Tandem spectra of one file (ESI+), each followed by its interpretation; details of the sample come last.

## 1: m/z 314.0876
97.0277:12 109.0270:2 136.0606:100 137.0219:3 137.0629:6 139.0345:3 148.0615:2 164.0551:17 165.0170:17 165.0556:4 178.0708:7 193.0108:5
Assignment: Ion formula probably C14H12N5O4+. RT 41 s.

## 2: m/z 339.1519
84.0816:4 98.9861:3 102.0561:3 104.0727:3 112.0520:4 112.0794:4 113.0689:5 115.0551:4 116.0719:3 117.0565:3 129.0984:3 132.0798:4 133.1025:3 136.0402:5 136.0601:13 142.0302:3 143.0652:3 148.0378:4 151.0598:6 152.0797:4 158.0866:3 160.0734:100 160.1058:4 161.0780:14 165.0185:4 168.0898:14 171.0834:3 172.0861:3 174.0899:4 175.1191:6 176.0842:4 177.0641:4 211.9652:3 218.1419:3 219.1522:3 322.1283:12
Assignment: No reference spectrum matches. Tentative formulas, best first: C14H24N2NaO6+ 0.11. RT 43 s.

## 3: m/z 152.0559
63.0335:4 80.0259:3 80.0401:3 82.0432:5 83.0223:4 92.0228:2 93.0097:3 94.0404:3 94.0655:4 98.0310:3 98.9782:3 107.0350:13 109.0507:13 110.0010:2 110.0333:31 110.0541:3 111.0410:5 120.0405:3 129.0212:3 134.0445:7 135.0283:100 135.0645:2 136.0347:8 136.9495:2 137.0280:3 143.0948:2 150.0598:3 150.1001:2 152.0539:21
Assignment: Ion formula C5H6N5O+; adduct and structure open. This scan alone may not settle the call. RT 45 s.

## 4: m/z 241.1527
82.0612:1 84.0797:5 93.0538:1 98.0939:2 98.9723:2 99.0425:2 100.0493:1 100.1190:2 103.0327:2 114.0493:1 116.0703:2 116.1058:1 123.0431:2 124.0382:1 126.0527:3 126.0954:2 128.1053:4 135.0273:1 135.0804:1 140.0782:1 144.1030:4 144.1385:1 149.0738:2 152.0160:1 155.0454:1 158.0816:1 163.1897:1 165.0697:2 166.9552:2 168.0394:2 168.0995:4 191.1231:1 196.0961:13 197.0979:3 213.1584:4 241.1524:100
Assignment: Ion formula probably C12H21N2O3+. This scan alone may not settle the call. RT 46 s.

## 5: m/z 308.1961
84.0424:10 84.0752:8 94.0643:9[C6H8N+] 103.0537:8[C8H7+] 104.0699:13[C4H10NO2+] 116.0942:7 117.0517:7 119.0467:13 120.0799:55[C8H10N+] 127.0423:7 133.0371:9 134.0287:7 134.0629:9 135.0435:7[C8H7O2+] 136.0727:18[C3H10N3O3+] 142.0839:8 145.0312:9 149.0075:8 149.0580:9 158.0689:7 158.9967:8 160.9861:11 163.0391:100[C9H7O3+] 164.0411:10 164.0787:9 166.0836:18 176.0114:7 177.9613:7 192.9763:8 199.1261:7 200.9710:8 213.1167:7 220.0987:33 247.1024:9 291.1715:9[C16H23N2O3+] 292.1212:13
Assignment: Likely formula C16H25N3O3 ([M+H]+, ion C16H26N3O3+). Confidence 0.76. RT 51 s.
Candidates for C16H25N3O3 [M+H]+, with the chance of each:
- 32% N-caffeoylspermidine, NCCCCNCCCNC(=O)C=Cc1ccc(O)c(O)c1
- 5% NCCCNCCCCNC(=O)C=Cc1ccc(O)c(O)c1 (in silico)
- 3% COC(=O)c1ccc(C(=O)NCCCNCCCCN)cc1 (in silico)
- 60% not listed

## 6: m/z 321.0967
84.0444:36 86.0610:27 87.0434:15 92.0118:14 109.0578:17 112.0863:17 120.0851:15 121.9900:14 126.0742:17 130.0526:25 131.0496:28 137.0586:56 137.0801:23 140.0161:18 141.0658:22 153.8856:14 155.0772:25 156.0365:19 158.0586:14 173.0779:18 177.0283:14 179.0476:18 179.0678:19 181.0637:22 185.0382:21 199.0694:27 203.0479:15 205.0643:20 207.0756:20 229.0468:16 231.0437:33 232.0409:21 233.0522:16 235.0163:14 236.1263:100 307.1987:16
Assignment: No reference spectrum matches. No formula scored well. By mass alone: 87.0434 C4H7O2+, 86.0610 C4H8NO+, 84.0444 C4H6NO+. Often a marker: 84.0444 (glutamate or glutamine fragment); isomers are possible. RT 55 s.

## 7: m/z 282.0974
83.0475:6 93.9565:6 97.0735:8 98.0589:8[C5H8NO+] 102.0612:7 111.0430:26[C6H7O2+] 116.0698:63[C5H10NO2+] 116.9466:7 120.0780:11 123.0412:7 132.9273:7 134.0577:7 136.0647:9 139.0108:7 139.0392:100[C7H7O3+] 139.0741:10[C8H11O2+] 140.0426:32 141.0587:8 151.0324:8 152.0544:8[C4H10NO5+] 152.0885:6 153.0624:8 156.0785:10 158.0932:7 163.0388:13[C9H7O3+] 164.0379:6 167.0351:33 169.0462:14 192.0800:9 195.0759:11 204.0641:6[C11H10NO3+] 208.1030:10 208.9127:7 216.1213:8 234.1101:6 236.0909:13[C12H14NO4+]
Assignment: Ion formula probably C13H16NO6+. Confidence 0.82. RT 63 s.

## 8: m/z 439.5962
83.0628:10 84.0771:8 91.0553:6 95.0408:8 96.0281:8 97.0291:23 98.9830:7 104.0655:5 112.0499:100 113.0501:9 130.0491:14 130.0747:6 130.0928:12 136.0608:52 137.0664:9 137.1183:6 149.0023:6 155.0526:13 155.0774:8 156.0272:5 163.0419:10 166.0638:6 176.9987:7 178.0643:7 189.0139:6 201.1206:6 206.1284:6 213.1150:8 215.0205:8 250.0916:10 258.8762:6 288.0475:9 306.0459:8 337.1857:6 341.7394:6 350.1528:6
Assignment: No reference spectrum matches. No formula scored well. By mass alone: 97.0291 C5H5O2+, 91.0553 C7H7+. RT 69 s.

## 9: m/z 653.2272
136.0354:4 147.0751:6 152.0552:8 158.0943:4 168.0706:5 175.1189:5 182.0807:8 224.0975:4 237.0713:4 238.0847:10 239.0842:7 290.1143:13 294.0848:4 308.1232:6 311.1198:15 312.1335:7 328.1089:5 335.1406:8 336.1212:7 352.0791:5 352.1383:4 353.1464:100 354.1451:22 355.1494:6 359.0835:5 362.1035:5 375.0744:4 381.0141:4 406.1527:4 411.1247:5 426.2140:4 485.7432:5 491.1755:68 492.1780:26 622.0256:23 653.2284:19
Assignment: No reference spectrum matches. No formula scored well. Mass differences fit C6H10O5 to 491.1755. By mass alone: 147.0751 C5H11N2O3+. RT 73 s.

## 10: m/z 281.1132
93.0359:6 103.0512:6[C3H7N2O2+] 109.0296:6[C6H5O2+] 111.0462:5 112.0783:4 117.0282:4[C3H5N2O3+] 118.9656:5 119.0112:9 121.0269:21 129.1036:4 130.0914:6 131.0466:7 137.0243:8[C7H5O3+] 147.0106:15 149.0252:6 150.0575:4 155.0180:4 159.0520:4 164.0319:5 165.0169:31[C8H5O4+] 166.0203:5 166.0587:5 170.1396:4 186.1220:4 187.1053:4 193.0138:100[C9H5O5+] 193.0666:5 194.0192:16 201.0388:4 216.9873:4 218.0809:7[C12H12NO3+] 220.1223:4 228.1639:4 242.0853:6 264.0845:10[C13H14NO5+] 273.1112:5
Assignment: Likely formula C13H16N2O5 ([M+H]+, ion C13H17N2O5+). Confidence 0.80. RT 76 s.

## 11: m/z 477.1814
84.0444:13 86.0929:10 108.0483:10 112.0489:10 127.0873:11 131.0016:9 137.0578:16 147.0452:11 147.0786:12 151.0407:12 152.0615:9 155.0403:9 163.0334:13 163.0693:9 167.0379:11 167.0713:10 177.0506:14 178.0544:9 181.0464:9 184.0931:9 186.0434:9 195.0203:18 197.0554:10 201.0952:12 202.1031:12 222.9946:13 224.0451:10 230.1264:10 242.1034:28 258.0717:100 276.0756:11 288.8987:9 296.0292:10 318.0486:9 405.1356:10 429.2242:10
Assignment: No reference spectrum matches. No formula scored well. By mass alone: 127.0873 C6H11N2O+, 84.0444 C4H6NO+. RT 78 s.

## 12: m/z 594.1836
84.0644:9 91.0534:11[C7H7+] 95.0482:25[C6H7O+] 107.0516:19 111.0439:17[C6H7O2+] 112.0531:14 116.0151:11 120.0568:12 122.0284:11 123.0424:25 129.0561:10 133.0682:11 142.0419:9 147.0436:100[C9H7O2+] 149.0478:9 159.0779:9 164.0508:10 165.0538:33[C9H9O3+] 166.0598:9 174.0215:17 174.0401:13[C6H8NO5+] 186.1084:17 187.0373:13[C11H7O3+] 189.0727:11 213.0922:14[C14H13O2+] 214.0559:35[C5H12NO8+] 216.0526:21 231.0944:13 232.0657:19[C5H14NO9+] 234.1008:10 275.0938:12 290.0353:13[C6H12NO12+] 293.1036:47[C15H17O6+] 294.1095:11 295.1009:9[C11H19O9+] 427.0929:9
Assignment: Ion formula probably C27H32NO14+. Confidence 0.56. RT 90 s.
Candidates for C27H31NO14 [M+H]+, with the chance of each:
- 21% Tinctormine, O=C1C=C(C(O)=C2NC(CO)C(O)C2O)C(O)(C2OC(CO)C(O)C(O)C2O)C(=O)C1=C(O)C=Cc1ccc(O)cc1
- 79% not listed

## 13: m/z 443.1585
56.9492:4 81.0402:4 86.0966:4[C5H12N+] 93.0297:5 98.0318:3 112.0783:4 115.0192:4 121.0808:3 122.0715:50[C6H8N3+] 123.0404:4 123.0781:38 124.0803:4 144.0525:4 155.0626:4[C7H11N2S+] 160.0380:4 165.0723:6[C10H13S+] 172.0412:7 173.0515:3 174.9729:4 175.1162:6[C9H19OS+] 179.0507:4 183.0424:4 183.1096:3 193.0455:4 206.1027:4[C8H16NO5+] 216.9814:4[C7H5O6S+] 238.0693:4 280.1252:4 281.1066:100[C12H17N4O2S+] 282.1083:14 283.0580:4 283.1064:6 283.9062:4 309.1038:4 323.1150:5 443.1578:44[precursor]
Assignment: Ion formula probably C18H27N4O7S+. Confidence 0.67. RT 93 s.
Candidates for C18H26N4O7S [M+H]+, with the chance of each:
- 17% Cc1ncc(Cn2c(C)c(CCOC3OC(CO)C(O)C(O)C3O)sc2=O)c(N)n1 (in silico)
- 83% not listed

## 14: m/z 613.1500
97.0290:28[C5H5O2+] 98.0298:9 135.0284:5[C4H7O5+] 136.0616:87 137.0653:10 151.0480:6 152.0558:80 152.0959:6 153.0572:7 157.0696:7 164.9987:5 165.0200:5 167.0323:7 169.0494:5 188.0697:24 189.0741:7 205.0979:11 206.0998:5 213.0159:10 231.0345:6 232.0826:6 233.0878:7 248.0847:6 250.0896:8 251.1407:7 327.0449:9 348.0706:100 349.0710:18 362.0504:5 444.0902:17 462.0977:28 463.1143:7 478.0948:11 517.3146:8 572.8642:5 613.1444:11[precursor]
Assignment: Likely formula C20H25N10O11P ([M+H]+, ion C20H26N10O11P+). Likely class: Purine nucleotides. Confidence 0.74. RT 97 s.
Candidates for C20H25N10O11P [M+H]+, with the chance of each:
- 19% Nc1nc2c(ncn2C2OC(COP(=O)(O)OC3C(CO)OC(n4cnc5c(N)ncnc54)C3O)C(O)C2O)c(=O)[nH]1
- 18% Nc1nc2c(ncn2C2OC(CO)C(OP(=O)(O)OCC3OC(n4cnc5c(N)ncnc54)C(O)C3O)C2O)c(=O)[nH]1
- 10% Nc1nc2c(ncn2C2OC(CO)C(O)C2OP(=O)(O)OCC2OC(n3cnc4c(N)ncnc43)C(O)C2O)c(=O)[nH]1
- 5% Nc1ncc2ncn(C3OC(COP(=O)(O)OC4C(O)C(CO)OC4n4cnc5c(=O)[nH]c(N)nc54)C(O)C3O)c2n1
- 4% COC1OC(n2cnc3c(N)ncnc32)C(O)C1OP(=O)(O)OCC1OC(n2cnc3c(=O)[nH]c(N)nc32)C(O)C1O
- 44% not listed

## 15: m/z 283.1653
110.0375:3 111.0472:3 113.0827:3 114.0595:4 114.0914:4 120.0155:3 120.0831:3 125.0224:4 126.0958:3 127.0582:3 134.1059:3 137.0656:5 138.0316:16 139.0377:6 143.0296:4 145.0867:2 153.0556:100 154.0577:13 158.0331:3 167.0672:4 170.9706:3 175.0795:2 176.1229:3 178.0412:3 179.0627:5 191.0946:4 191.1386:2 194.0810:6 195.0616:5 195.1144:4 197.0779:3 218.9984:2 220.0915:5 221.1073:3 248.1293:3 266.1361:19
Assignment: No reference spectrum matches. Tentative formulas, best first: C14H23N2O4+ 0.80. The first would be C14H22N2O4 as [M+H]+. Assuming C14H23N2O4+: fragments: 194.0810 C10H12NO3+, 153.0556 C8H9O3+. RT 98 s.

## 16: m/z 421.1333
98.9752:13 99.0425:11 116.9616:6 126.9059:10 127.0382:100[C6H7O3+] 128.0433:9 135.0771:6 138.0747:7 144.9910:5 160.0341:7 163.0385:15[C9H7O3+] 165.0227:7 170.0930:6 173.0412:6 177.1271:5[C12H17O+] 183.2336:8 200.9178:6 209.1513:8 211.1402:9 220.0383:7 222.0249:6 234.1162:6 235.0115:12 251.1410:5 255.0421:7 273.1333:10[C13H21O6+] 274.9547:8 326.1241:6 331.2067:6 346.0371:6 354.1156:8 357.2108:7 375.2081:7 375.2480:9 418.2107:6
Assignment: Tentatively Cc1occc(=O)c1OC1OC(COC2OCC(O)(CO)C2O)C(O)C(O)C1O or a related isomer (C17H24O12, [M+H]+). This scan alone may not settle the call. Confidence 0.53. RT 122 s.
Candidates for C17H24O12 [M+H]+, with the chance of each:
- 12% Cc1oc(=O)ccc1OC1OC(COC2OCC(O)(CO)C2O)C(O)C(O)C1O
- 6% Cc1occc(=O)c1OC1OC(COC2OCC(O)(CO)C2O)C(O)C(O)C1O
- 82% not listed

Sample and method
Species: Solanum tuberosum
Acquired on: maXis Impact
Method: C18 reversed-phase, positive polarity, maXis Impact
Treatment: Microwaved
Flesh color: Purple
Strain: Purple Majesty
Material: potato tuber
Data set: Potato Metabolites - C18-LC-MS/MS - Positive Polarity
Keywords: Potato metabolites
